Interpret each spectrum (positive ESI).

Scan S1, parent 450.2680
97.101 150 C7H13+
107.086 99 C8H11+
125.096 255 C8H13O+
171.101 515 C9H15O3+
189.111 220 C9H17O4+
227.127 999 C12H19O4+
228.131 100
245.138 799 C12H21O5+
246.141 90
267.137 280
295.133 101
309.147 292
327.157 218
355.152 537
356.156 96
373.164 238
397.221 127 C21H33O7+
415.233 174 C21H35O8+
Annotation?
Ion formula probably C21H40NO9+. Eluted at 512 s.

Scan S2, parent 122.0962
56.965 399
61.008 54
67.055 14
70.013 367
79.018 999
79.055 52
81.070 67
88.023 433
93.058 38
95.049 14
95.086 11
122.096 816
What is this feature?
Ion formula C8H12N+; adduct and structure open. This scan alone may not settle the call. Much of the strong signal is not assigned to this ion. Eluted at 513 s.

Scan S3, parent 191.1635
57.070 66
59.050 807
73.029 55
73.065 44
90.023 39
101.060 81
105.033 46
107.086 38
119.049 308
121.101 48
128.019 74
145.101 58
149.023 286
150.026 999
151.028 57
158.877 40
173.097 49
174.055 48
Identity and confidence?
Ion formula probably C10H23O3+. Much of the strong signal is not assigned to this ion. Eluted at 514 s.

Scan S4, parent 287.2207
63.000 97
64.997 92
69.070 730 C5H9+
81.070 105 C6H9+
95.049 116 C6H7O+
95.086 75 C7H11+
98.984 434
107.049 274 C7H7O+
107.085 74 C8H11+
111.117 585 C8H15+
119.085 999 C9H11+
121.101 79 C9H13+
125.000 343
135.080 299 C9H11O+
160.976 137
162.973 117
219.091 90
269.043 933
What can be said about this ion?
Likely 2,2,4-Trimethyl-1,3-pentadienol diisobutyrate, CC(C)C(=O)OCC(C)(C)C(OC(=O)C(C)C)C(C)C (C16H30O4, [M+H]+). Eluted at 514 s.
Structure candidates for C16H30O4 [M+H]+, most likely first: 2,2,4-Trimethyl-1,3-pentadienol diisobutyrate, CC(C)C(=O)OCC(C)(C)C(OC(=O)C(C)C)C(C)C, p=76% | none of these, p=24%

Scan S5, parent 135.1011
59.050 26
69.034 12
73.065 999 C4H9O+ (piece *CCOCC)
74.069 18
89.060 168 C4H9O2+
95.049 14
107.049 21
117.091 17
135.101 12 C6H15O3+ precursor
What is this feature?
Likely 2-(2-Ethoxyethoxy)ethanol, CCOCCOCCO (C6H14O3, [M+H]+). Likely class: Organooxygen compounds. Eluted at 514 s.
Structure candidates for C6H14O3 [M+H]+, most likely first: 2-(2-Ethoxyethoxy)ethanol, CCOCCOCCO, p=80% | none of these, p=20%

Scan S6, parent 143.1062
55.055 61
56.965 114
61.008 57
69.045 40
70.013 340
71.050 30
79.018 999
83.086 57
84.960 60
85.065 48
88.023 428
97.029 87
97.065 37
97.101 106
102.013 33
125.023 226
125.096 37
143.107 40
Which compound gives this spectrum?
C8H15O2+; most likely C8H14O2 as [M+H]+. No structure assigned. Much of the strong signal is not assigned to this ion. Eluted at 517 s.

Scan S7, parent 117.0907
58.066 130
59.050 999 C3H7O+
59.073 87
60.972 54
62.946 59
69.034 287 C4H5O+
71.013 121
72.045 325
72.081 271
73.065 168 C4H9O+
75.026 139
89.060 613 C4H9O2+
89.079 301
93.036 84
100.039 92
100.112 275
102.922 64
117.091 342 C6H13O2+ precursor
What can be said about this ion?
Ion formula probably C6H13O2+. Eluted at 517 s.

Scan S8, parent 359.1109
67.055 12
69.034 32
75.027 12
85.029 18
91.055 20
93.034 98 C6H5O+
95.049 52 C6H7O+
107.049 41 C7H7O+
135.044 37
163.039 16
181.049 999 C9H9O4+
182.052 68
217.048 14
233.044 71 C12H9O5+
299.090 750 C17H15O5+
300.094 91
327.084 129 C18H15O6+
328.089 14
Identity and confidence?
C19H19O7+; most likely C19H18O7 as [M+H]+. No structure assigned. Eluted at 517 s.

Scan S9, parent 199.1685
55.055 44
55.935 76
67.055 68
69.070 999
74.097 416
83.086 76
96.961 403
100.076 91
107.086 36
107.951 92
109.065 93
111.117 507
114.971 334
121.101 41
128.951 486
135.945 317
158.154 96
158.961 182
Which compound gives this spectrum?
C12H23O2+; most likely C12H22O2 as [M+H]+. No structure assigned. Much of the strong signal is not assigned to this ion. Eluted at 518 s.

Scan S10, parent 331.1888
66.053 31
77.023 39
91.055 730 C7H7+
92.058 66
98.984 400
114.091 139
145.065 41 C10H9O+
149.023 367 C8H5O3+
159.080 50 C11H11O+
203.106 999 C13H15O2+
204.109 78
267.174 79 C19H23O+
285.183 48 C19H25O2+
308.897 60
313.180 86 C20H25O3+
331.188 491 C20H27O4+ precursor
What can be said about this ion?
Likely 15-Hydroxy-7-oxodehydroabietic acid, CC(C)(O)c1ccc2c(c1)C(=O)CC1C(C)(C(=O)O)CCCC21C (C20H26O4, [M+H]+). Likely class: Prenol lipids. Eluted at 518 s.
Structure candidates for C20H26O4 [M+H]+, most likely first: 15-Hydroxy-7-oxodehydroabietic acid, CC(C)(O)c1ccc2c(c1)C(=O)CC1C(C)(C(=O)O)CCCC21C, p=72% | none of these, p=28%

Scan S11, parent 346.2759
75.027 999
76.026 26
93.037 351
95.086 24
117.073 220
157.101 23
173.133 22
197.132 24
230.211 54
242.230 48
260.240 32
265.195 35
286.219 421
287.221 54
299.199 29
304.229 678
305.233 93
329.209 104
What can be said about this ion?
Losses from the precursor: C3H6 to 304.229. Tentative formulas, best first: C19H40NO2S+ 0.24. Eluted at 518 s.

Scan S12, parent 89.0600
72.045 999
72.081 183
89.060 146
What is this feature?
Ion formula C4H9O2+; adduct and structure open. This scan alone may not settle the call. Much of the strong signal is not assigned to this ion. Eluted at 521 s.

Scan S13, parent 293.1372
79.055 131 C6H7+
81.070 234 C6H9+
95.086 71 C7H11+
97.101 159 C7H13+
107.085 112 C8H11+
115.039 146 C5H7O3+
123.044 216 C7H7O2+
125.096 228 C8H13O+
129.018 160 C5H5O4+
157.049 999 C7H9O4+
167.034 66 C8H7O4+
177.054 80 C10H9O3+
181.049 91 C9H9O4+
193.050 127 C10H9O4+
205.049 133 C11H9O4+
215.070 75 C13H11O3+
247.133 66 C15H19O3+
275.092 83
Which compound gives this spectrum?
[M+H]+ of C16H20O5; best candidate, uncertain: curvularin, CC1CCCCCC(=O)c2c(O)cc(O)cc2CC(=O)O1. Eluted at 521 s.
Structure candidates for C16H20O5 [M+H]+, most likely first: curvularin, CC1CCCCCC(=O)c2c(O)cc(O)cc2CC(=O)O1, p=52% | none of these, p=48%

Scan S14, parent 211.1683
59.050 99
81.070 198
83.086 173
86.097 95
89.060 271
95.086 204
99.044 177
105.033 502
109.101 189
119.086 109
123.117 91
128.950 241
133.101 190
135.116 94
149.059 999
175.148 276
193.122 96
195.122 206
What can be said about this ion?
C13H23O2+; most likely C13H22O2 as [M+H]+. No structure assigned. Eluted at 521 s.

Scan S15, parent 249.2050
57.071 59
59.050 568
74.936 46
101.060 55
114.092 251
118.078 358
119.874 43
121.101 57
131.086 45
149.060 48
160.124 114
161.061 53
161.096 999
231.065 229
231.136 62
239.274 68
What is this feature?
By mass alone: 59.050 C3H7O+, 57.071 C4H9+. Eluted at 521 s.

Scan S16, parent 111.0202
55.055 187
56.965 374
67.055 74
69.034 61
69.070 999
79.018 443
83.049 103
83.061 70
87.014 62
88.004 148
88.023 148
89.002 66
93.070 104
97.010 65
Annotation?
Ion formula probably C4H8KO+. Another ion of the same compound would help confirm this. Much of the strong signal is not assigned to this ion. Eluted at 522 s.

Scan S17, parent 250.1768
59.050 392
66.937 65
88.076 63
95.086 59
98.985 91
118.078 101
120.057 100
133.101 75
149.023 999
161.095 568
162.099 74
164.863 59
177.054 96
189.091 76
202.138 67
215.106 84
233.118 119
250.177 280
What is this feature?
Ion formula C13H25NNaO2+; adduct and structure open. Another ion of the same compound would help confirm this. Much of the strong signal is not assigned to this ion. Eluted at 523 s.

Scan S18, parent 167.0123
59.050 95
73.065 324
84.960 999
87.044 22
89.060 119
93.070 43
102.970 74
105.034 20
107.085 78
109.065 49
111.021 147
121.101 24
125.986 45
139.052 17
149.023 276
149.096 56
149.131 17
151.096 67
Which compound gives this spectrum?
By mass alone: 59.050 C3H7O+. Eluted at 524 s.

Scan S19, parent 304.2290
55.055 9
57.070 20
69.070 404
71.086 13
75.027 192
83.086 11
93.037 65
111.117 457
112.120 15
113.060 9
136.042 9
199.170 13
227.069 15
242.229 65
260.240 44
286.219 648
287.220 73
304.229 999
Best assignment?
Losses from the precursor: H2O to 286.219. Tentative formulas, best first: C16H34NO2S+ 0.57. Top candidate: [M+H]+ of C16H33NO2S. If C16H34NO2S+: peaks explained: 286.219 C16H32NOS+, 260.240 C15H34NS+, 111.117 C8H15+, 93.037 C3H9OS+, 75.027 C3H7S+, 69.070 C5H9+. Eluted at 526 s.

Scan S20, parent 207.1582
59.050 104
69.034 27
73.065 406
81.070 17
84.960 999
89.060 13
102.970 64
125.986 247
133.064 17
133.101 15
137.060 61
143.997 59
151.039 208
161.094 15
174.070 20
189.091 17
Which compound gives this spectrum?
C10H23O4+; most likely C10H22O4 as [M+H]+. No structure assigned. Much of the strong signal is not assigned to this ion. Eluted at 526 s.

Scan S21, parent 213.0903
69.070 37
81.070 53 C6H9+
84.960 50
89.060 170
95.086 104
107.086 34
111.080 30
133.086 46
139.002 58
140.999 36
153.091 33
157.064 55 C11H9O+
157.101 35 C12H13+
171.080 220 C12H11O+
185.096 228 C13H13O+
195.080 336 C14H11O+
195.122 89
213.090 999 C14H13O2+ precursor
What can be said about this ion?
Ion formula C14H13O2+; adduct and structure open. This scan alone may not settle the call. Eluted at 526 s.

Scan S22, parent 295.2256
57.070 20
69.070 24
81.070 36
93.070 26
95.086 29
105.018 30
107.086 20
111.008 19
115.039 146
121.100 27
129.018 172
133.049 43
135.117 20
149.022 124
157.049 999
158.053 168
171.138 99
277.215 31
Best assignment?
Ion formula C18H31O3+; adduct and structure open. This scan alone may not settle the call. Much of the strong signal is not assigned to this ion. Eluted at 527 s.

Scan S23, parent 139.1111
56.965 999
67.055 47 C5H7+
69.034 71 C4H5O+
69.070 301 C5H9+
79.055 92 C6H7+
81.070 212 C6H9+
83.050 578 C5H7O+
93.070 350 C7H9+
95.086 250 C7H11+
97.065 210 C6H9O+
98.962 197
98.984 187
111.020 74
111.080 49 C7H11O+
116.972 181
121.040 49
121.101 366 C9H13+
139.111 557 C9H15O+ precursor
Annotation?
Ion formula C9H15O+; adduct and structure open. Eluted at 528 s.

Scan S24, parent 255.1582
57.071 53 C4H9+
69.070 56 C5H9+
81.070 91 C6H9+
86.097 57
95.086 81 C7H11+
105.034 140 C7H5O+
109.101 300 C8H13+
135.079 65 C9H11O+
139.075 315 C8H11O2+
149.060 80
149.132 261 C11H17+
151.148 116 C11H19+
163.075 409
167.142 83 C11H19O+
195.137 999 C12H19O2+
What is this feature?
C14H23O4+; most likely C14H22O4 as [M+H]+. No structure assigned. Eluted at 528 s.

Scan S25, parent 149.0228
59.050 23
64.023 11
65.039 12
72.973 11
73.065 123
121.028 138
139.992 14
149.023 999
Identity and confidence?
Ion formula C8H5O3+; adduct and structure open. Eluted at 531 s.

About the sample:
Listed for the study as a whole: Bacteria, Fungi
Mass spectrometer: Q Exactive Plus
Setting: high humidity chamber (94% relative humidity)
Material: building material coupon swab
Dataset: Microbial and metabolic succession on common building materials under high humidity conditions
Keywords: metabolomics, built environment
